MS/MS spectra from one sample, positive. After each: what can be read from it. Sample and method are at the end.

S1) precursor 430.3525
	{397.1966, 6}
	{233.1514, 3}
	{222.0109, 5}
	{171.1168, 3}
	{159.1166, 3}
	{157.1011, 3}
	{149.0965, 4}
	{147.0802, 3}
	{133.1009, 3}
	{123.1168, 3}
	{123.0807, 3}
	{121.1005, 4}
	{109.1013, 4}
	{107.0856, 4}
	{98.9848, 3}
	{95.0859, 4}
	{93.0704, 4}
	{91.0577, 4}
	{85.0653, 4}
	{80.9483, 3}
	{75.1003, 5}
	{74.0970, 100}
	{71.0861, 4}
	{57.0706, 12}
Candidate ion formulas, none certain: C24H48NO5+ (59% of fragment height). Assuming C24H48NO5+: main product ions: 107.0856 C8H11+, 85.0653 C5H9O+, 71.0861 C5H11+, 57.0706 C4H9+. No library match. RT 5.2 min.

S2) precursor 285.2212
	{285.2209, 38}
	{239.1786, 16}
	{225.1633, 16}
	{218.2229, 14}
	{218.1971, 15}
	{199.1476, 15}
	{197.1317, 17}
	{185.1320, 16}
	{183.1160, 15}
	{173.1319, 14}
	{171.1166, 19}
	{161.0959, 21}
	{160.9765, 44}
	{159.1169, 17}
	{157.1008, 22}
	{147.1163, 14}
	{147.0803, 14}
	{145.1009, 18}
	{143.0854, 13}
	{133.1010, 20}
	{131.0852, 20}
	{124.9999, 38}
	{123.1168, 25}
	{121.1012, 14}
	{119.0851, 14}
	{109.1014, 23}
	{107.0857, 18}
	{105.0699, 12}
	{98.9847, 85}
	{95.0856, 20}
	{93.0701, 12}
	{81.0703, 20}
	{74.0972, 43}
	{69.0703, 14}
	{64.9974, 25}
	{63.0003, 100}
The ion is C20H29O+. RT 5.3 min.
Assigned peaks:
  69.0703: C5H9+
  81.0703: C6H9+
  93.0701: C7H9+
  95.0856: C7H11+
  105.0699: C8H9+
  107.0857: C8H11+
  109.1014: C8H13+
  119.0851: C9H11+
  131.0852: C10H11+
  143.0854: C11H11+
  147.0803: C10H11O+
  157.1008: C12H13+
  161.0959: C11H13O+
  171.1166: C13H15+
  173.1319: C13H17+
  185.1320: C14H17+
  197.1317: C15H17+ (loss of C5H12O)
  199.1476: C15H19+ (loss of C5H10O)
  225.1633: C17H21+ (loss of C3H8O)
  285.2209: C20H29O+ (precursor)

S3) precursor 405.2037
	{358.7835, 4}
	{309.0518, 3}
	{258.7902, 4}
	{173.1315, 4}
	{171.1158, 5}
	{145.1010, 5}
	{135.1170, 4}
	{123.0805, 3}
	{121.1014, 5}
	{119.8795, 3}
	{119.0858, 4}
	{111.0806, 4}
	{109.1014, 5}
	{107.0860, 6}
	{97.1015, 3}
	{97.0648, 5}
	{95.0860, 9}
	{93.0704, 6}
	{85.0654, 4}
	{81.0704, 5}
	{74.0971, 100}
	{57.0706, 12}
The ion is C21H34KO5+. This ion alone may not settle the call. Some main peaks are unassigned, so the spectrum may be mixed. RT 5.3 min.

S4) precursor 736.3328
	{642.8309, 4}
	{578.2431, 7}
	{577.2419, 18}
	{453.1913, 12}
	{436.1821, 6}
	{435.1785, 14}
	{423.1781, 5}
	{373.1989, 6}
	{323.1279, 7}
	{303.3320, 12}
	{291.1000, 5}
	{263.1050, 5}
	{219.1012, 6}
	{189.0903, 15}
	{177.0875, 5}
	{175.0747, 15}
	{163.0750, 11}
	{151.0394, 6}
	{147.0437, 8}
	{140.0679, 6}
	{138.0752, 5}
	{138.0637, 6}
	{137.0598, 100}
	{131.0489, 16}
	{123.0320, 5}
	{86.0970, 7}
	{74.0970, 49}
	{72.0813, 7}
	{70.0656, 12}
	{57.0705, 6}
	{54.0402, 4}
Fragments with one fitting formula: 137.0598 C8H9O2+, 131.0489 C9H7O+, 86.0970 C5H12N+, 72.0813 C4H10N+, 70.0656 C4H8N+. No confident formula. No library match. RT 5.3 min.

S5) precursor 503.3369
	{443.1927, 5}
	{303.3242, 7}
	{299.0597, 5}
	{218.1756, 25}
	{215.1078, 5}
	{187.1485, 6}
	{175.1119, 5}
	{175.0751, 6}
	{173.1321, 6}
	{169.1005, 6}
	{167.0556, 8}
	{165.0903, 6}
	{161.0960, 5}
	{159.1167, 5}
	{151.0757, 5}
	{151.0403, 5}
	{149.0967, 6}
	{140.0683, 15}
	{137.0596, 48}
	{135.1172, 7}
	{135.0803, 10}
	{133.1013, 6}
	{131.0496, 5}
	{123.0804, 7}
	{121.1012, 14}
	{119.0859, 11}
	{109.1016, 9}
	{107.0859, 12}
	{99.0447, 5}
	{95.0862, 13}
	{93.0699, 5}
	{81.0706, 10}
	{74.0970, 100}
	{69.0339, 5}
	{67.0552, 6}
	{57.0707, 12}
Ion formula probably C30H47O6+. Some main peaks are unassigned, so the spectrum may be mixed. RT 5.3 min.

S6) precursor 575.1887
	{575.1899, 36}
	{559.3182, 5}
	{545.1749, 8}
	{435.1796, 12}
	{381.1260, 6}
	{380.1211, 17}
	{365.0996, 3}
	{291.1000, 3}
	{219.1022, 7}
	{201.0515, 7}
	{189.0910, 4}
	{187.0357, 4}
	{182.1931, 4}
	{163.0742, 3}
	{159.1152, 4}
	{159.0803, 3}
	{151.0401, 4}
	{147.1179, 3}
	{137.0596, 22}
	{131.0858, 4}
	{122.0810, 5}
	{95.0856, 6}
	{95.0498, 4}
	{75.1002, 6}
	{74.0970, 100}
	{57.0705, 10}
Fragments with one fitting formula: 122.0810 C4H12NO3+, 95.0856 C7H11+. No confident formula. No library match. RT 5.3 min.

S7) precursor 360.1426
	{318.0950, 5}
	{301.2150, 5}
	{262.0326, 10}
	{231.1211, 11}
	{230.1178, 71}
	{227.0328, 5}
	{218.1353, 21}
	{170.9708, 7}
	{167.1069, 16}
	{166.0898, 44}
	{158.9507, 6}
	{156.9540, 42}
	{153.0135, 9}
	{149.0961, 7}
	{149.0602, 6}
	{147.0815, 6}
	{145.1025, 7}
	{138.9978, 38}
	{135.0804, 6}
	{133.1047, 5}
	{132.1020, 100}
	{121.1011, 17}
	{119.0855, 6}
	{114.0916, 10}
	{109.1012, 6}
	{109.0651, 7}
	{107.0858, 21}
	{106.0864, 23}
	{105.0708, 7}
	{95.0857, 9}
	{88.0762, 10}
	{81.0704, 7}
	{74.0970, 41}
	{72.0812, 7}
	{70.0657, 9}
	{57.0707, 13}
Fragments with one fitting formula: 167.1069 C10H15O2+, 149.0961 C10H13O+, 135.0804 C9H11O+, 132.1020 C6H14NO2+, 119.0855 C9H11+, 114.0916 C6H12NO+, 109.1012 C8H13+, 109.0651 C7H9O+, 107.0858 C8H11+, 106.0864 C4H12NO2+, 95.0857 C7H11+, 88.0762 C4H10NO+, 81.0704 C6H9+, 72.0812 C4H10N+. No confident formula. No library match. RT 5.3 min.

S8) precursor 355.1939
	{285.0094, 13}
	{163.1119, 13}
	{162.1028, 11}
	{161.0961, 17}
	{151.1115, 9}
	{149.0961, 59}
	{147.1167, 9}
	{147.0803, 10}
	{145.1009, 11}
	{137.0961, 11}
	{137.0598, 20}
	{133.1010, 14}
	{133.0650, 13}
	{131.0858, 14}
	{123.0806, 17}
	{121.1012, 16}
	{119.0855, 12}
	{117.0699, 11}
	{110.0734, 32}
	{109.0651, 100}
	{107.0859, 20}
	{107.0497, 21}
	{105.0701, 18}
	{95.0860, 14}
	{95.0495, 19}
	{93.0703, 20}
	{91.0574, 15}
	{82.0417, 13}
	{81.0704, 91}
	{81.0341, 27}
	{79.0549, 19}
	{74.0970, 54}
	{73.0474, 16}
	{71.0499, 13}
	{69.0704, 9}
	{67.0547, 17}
Fragments with one fitting formula: 163.1119 C11H15O+, 162.1028 C9H12N3+, 151.1115 C10H15O+, 149.0961 C10H13O+, 147.0803 C10H11O+, 137.0961 C9H13O+, 137.0598 C8H9O2+, 131.0858 C10H11+, 123.0806 C8H11O+, 119.0855 C9H11+, 117.0699 C9H9+, 109.0651 C7H9O+, 107.0859 C8H11+, 107.0497 C7H7O+, 105.0701 C8H9+, 95.0860 C7H11+, 95.0495 C6H7O+, 93.0703 C7H9+, 81.0704 C6H9+, 74.0970 C4H12N+, 69.0704 C5H9+, 67.0547 C5H7+. No confident formula. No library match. RT 5.3 min.

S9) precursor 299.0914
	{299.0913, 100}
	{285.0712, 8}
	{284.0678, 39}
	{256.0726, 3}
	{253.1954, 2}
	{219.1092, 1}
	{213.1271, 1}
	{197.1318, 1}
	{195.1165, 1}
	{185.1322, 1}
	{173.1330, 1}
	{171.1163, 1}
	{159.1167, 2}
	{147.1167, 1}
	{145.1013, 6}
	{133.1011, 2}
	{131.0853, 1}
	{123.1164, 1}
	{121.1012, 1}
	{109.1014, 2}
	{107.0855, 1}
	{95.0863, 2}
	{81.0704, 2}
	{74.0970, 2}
Tentatively Apigenin dimethyl ether, COc1ccc(-c2cc(=O)c3c(O)cc(OC)cc3o2)cc1 or a related isomer (C17H14O5, [M+H]+). RT 5.3 min.
Assigned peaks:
  81.0704: C6H9+
  284.0678: C16H12O5+•
  299.0913: C17H15O5+ (precursor)

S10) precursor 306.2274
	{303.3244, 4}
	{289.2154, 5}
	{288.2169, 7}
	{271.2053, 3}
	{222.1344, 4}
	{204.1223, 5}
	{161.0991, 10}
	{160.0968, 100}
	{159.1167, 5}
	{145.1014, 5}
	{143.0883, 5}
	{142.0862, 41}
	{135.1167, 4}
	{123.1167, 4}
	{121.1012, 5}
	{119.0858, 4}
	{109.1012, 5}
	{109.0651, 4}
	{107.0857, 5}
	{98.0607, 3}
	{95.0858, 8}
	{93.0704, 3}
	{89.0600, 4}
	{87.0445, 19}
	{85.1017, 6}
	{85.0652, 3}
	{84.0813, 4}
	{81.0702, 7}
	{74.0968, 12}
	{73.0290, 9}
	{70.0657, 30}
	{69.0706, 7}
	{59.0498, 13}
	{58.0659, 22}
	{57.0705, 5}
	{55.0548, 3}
Ion formula probably C15H32NO5+. RT 5.3 min.
Assigned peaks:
  57.0705: C4H9+
  58.0659: C3H8N+
  59.0498: C3H7O+
  69.0706: C5H9+
  70.0657: C4H8N+
  73.0290: C3H5O2+
  74.0968: C4H12N+
  81.0702: C6H9+
  85.1017: C6H13+
  87.0445: C4H7O2+
  89.0600: C4H9O2+
  95.0858: C7H11+
  107.0857: C8H11+
  109.1012: C8H13+
  119.0858: C9H11+
  142.0862: C7H12NO2+
  160.0968: C7H14NO3+
  204.1223: C9H18NO4+
  288.2169: C15H30NO4+ (loss of H2O)

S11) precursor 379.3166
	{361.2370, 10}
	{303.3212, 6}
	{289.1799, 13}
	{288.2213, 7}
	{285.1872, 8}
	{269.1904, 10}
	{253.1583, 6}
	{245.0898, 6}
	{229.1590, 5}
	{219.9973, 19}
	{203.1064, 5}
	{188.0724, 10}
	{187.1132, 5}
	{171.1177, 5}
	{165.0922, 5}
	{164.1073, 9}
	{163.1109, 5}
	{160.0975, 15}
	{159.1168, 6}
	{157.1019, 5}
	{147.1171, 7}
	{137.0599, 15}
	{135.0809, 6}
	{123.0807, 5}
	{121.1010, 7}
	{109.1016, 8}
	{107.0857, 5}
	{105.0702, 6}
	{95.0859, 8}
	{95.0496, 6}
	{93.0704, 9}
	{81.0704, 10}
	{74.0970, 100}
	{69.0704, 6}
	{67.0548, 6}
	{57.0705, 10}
Fragments with one fitting formula: 164.1073 C10H14NO+, 137.0599 C8H9O2+, 135.0809 C9H11O+, 123.0807 C8H11O+, 109.1016 C8H13+, 107.0857 C8H11+, 105.0702 C8H9+, 95.0859 C7H11+, 95.0496 C6H7O+, 93.0704 C7H9+, 81.0704 C6H9+, 74.0970 C4H12N+, 69.0704 C5H9+, 67.0548 C5H7+. Candidate ion formulas, none certain: C19H43N2O5+ (57% of fragment height). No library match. RT 5.4 min.

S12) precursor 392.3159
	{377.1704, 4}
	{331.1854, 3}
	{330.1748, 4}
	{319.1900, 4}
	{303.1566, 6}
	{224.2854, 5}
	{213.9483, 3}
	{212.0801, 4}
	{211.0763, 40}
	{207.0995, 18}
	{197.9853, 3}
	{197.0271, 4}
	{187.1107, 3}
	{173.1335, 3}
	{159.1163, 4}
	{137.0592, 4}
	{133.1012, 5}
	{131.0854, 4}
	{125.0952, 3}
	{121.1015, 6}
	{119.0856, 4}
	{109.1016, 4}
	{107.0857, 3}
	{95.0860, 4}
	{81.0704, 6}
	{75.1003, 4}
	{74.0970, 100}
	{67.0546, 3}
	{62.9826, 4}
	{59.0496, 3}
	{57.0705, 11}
Ion formula probably C24H42NO3+. RT 5.4 min.
Assigned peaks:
  57.0705: C4H9+
  74.0970: C4H12N+
  81.0704: C6H9+
  137.0592: C8H9O2+

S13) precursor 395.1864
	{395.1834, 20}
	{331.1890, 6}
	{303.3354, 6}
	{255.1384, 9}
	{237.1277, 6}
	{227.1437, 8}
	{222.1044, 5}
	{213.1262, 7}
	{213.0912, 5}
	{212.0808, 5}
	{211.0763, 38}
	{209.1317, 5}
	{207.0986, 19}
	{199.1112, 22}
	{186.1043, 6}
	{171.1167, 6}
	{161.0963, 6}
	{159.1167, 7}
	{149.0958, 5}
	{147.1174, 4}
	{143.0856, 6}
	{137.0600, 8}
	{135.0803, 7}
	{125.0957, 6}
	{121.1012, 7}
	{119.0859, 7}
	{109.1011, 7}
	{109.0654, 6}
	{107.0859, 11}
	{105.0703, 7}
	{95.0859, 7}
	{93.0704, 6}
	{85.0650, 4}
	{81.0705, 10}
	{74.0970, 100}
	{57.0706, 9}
Fragments with one fitting formula: 171.1167 C13H15+, 143.0856 C11H11+, 137.0600 C8H9O2+, 135.0803 C9H11O+, 119.0859 C9H11+, 109.1011 C8H13+, 109.0654 C7H9O+, 107.0859 C8H11+, 105.0703 C8H9+, 95.0859 C7H11+, 93.0704 C7H9+. No confident formula. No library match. RT 5.4 min.

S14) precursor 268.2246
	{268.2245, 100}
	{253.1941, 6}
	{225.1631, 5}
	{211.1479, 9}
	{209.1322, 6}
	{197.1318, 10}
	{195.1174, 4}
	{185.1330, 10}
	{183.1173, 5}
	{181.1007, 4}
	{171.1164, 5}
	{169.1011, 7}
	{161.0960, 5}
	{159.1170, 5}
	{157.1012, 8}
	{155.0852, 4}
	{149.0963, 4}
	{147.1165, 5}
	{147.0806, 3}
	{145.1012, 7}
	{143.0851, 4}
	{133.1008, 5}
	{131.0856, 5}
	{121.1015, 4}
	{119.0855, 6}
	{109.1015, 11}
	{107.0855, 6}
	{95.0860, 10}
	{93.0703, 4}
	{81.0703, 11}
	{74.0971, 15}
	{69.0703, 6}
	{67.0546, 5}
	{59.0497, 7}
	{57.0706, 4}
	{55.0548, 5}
The ion is C14H31NNaO2+. This ion alone may not settle the call. RT 5.4 min.

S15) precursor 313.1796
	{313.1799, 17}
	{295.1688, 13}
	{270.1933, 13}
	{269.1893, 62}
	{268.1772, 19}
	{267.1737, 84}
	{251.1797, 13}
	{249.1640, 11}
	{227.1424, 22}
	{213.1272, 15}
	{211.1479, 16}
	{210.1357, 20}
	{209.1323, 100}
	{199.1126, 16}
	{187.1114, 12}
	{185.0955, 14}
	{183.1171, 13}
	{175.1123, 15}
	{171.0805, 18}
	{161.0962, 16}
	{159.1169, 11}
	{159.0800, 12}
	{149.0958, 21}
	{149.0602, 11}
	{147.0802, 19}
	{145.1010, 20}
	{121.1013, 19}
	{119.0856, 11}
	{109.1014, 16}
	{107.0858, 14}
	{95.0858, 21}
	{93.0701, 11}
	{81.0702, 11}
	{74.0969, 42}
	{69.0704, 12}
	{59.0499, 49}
Ion C20H25O3+, likely [M+H]+ of C20H24O3; structure open. RT 5.4 min.
Assigned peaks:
  59.0499: C3H7O+
  69.0704: C5H9+
  81.0702: C6H9+
  93.0701: C7H9+
  95.0858: C7H11+
  107.0858: C8H11+
  109.1014: C8H13+
  119.0856: C9H11+
  147.0802: C10H11O+
  149.0602: C9H9O2+
  149.0958: C10H13O+
  159.0800: C11H11O+
  161.0962: C11H13O+
  171.0805: C12H11O+
  175.1123: C12H15O+
  183.1171: C14H15+
  185.0955: C13H13O+
  187.1114: C13H15O+
  199.1126: C14H15O+
  209.1323: C16H17+
  211.1479: C16H19+
  213.1272: C15H17O+
  227.1424: C16H19O+ (loss of C4H6O2)
  249.1640: C19H21+ (loss of CH2O2 + H2O)
  251.1797: C19H23+ (loss of CH2O3)
  267.1737: C19H23O+ (loss of CH2O2)
  295.1688: C20H23O2+ (loss of H2O)
  313.1799: C20H25O3+ (precursor)

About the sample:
Source given for the study: environmental samples
Mass spectrometer: Q Exactive HF
Preparation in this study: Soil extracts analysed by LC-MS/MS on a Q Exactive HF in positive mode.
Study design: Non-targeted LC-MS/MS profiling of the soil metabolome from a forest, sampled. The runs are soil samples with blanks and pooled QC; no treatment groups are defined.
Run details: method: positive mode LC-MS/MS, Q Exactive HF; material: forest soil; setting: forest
Project: Tuebingen Forest Soil Meta-Metabolome
Tags: Soil, Meta-Metabolome
